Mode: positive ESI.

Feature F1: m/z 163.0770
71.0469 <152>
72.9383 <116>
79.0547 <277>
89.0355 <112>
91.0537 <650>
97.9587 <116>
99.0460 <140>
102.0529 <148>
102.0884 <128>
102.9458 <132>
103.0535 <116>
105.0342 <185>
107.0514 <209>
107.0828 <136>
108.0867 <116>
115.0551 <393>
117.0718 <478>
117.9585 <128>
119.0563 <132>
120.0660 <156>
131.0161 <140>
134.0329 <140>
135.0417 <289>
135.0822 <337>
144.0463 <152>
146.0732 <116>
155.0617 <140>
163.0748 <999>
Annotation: Mass differences fit C2H4O2 to 103.0535. Likely formula C10H10O2 ([M+H]+, ion C10H11O2+). Elutes at 2.3 min.

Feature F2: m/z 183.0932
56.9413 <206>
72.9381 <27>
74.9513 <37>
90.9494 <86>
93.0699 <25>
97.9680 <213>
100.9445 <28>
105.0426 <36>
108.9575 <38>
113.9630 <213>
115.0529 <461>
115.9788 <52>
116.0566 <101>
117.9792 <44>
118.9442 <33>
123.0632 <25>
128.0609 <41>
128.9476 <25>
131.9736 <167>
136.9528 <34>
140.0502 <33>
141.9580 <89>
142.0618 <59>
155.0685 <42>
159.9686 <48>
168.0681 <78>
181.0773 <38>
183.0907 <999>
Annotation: Peaks explained: 140.0502 C10H6N+, 115.0529 C9H7+. Tentatively Harman, Cc1nccc2c1[nH]c1ccccc12 or a related isomer (C12H10N2, [M+H]+). Elutes at 2.4 min.

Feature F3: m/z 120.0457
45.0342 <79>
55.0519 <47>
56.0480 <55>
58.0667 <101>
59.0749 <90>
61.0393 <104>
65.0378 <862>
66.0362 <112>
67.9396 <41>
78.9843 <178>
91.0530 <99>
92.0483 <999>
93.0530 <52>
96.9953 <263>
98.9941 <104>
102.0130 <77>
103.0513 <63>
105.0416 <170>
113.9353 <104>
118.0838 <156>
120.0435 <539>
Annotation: Mass differences fit CO to 92.0483. Tentatively 2-Aminobenzoic acid, Nc1ccccc1C(=O)O (C7H7NO2, [M+H-H2O]+). Confidence 0.58. Elutes at 2.2 min.
Possible structures for C7H7NO2 [M+H-H2O]+ (probability): 2-Aminobenzoic acid, Nc1ccccc1C(=O)O (58%); none of these (42%)

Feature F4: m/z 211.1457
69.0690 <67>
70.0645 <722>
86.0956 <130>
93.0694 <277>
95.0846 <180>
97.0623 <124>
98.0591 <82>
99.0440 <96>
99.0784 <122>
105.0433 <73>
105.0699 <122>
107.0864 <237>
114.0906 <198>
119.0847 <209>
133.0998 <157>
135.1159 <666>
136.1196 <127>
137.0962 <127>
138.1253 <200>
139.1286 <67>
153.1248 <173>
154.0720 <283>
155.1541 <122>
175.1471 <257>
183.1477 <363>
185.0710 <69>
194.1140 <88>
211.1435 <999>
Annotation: Mass differences fit CO to 183.1477. Tentatively Cyclo(proline-leucine), CC(C)CC1NC(=O)C2CCCN2C1=O or a related isomer (C11H18N2O2, [M+H]+). Confidence 0.61. Elutes at 2.2 min.
Possible structures for C11H18N2O2 [M+H]+ (probability): Cyclo(proline-leucine), CC(C)CC1NC(=O)C2CCCN2C1=O (61%); none of these (39%)

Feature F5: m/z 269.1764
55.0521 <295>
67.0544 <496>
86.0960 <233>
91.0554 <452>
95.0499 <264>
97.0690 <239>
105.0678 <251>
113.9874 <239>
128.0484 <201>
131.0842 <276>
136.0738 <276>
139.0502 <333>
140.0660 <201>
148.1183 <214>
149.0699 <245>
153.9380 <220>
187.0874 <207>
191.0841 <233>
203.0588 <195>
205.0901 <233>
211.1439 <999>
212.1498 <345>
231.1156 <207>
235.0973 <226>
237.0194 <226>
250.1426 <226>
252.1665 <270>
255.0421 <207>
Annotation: Fragments with one fitting formula: 95.0499 C6H7O+, 86.0960 C5H12N+, 67.0544 C5H7+. Possible markers: 86.0960 (leucine or isoleucine immonium). No formula scored well. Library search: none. Elutes at 2.3 min.

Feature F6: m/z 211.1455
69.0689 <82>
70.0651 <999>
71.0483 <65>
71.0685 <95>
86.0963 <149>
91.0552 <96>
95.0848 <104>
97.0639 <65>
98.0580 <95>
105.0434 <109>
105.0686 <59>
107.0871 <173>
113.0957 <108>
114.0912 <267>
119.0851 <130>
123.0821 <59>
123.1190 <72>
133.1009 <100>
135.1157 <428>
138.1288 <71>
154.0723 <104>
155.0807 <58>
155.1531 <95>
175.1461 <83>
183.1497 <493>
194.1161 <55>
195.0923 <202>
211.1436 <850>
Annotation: Likely Cyclo(proline-leucine), CC(C)CC1NC(=O)C2CCCN2C1=O or a close isomer (C11H18N2O2, [M+H]+). Confidence 0.77. Elutes at 2.3 min.
Possible structures for C11H18N2O2 [M+H]+ (probability): Cyclo(proline-leucine), CC(C)CC1NC(=O)C2CCCN2C1=O (77%); none of these (23%)

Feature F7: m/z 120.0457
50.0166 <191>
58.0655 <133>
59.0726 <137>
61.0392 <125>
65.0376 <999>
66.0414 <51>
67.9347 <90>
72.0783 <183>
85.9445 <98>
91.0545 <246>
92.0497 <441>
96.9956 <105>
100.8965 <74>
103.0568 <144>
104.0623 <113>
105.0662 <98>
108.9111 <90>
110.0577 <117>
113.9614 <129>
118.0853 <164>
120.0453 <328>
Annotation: Mass differences fit CO to 92.0497. Likely formula C7H5NO ([M+H]+, ion C7H6NO+). Some main peaks are unassigned, so the spectrum may be mixed. Elutes at 2.3 min.

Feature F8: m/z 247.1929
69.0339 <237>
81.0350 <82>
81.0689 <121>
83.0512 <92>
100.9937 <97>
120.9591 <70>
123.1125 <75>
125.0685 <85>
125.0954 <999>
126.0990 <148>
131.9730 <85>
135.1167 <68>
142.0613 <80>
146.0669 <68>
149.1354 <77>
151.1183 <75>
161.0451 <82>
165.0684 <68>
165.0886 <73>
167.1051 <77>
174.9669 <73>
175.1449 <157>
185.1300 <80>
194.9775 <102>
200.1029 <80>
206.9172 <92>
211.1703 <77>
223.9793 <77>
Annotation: Ion formula probably C13H27O4+. Confidence 0.81. Elutes at 2.5 min.
Possible structures for C13H26O4 [M+H]+ (probability): 9-(oxolan-2-yl)nonane-1,4,7-triol, OCCCC(O)CCC(O)CCC1CCCO1 (10%); 3,13-dihydroxytridecanoic acid, O=C(O)CC(O)CCCCCCCCCCO (5%); none of these (85%)

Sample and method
Species: Stachybotrys
MS platform: Xevo G2 Q-Tof
Project: Stachybotrys at
Repository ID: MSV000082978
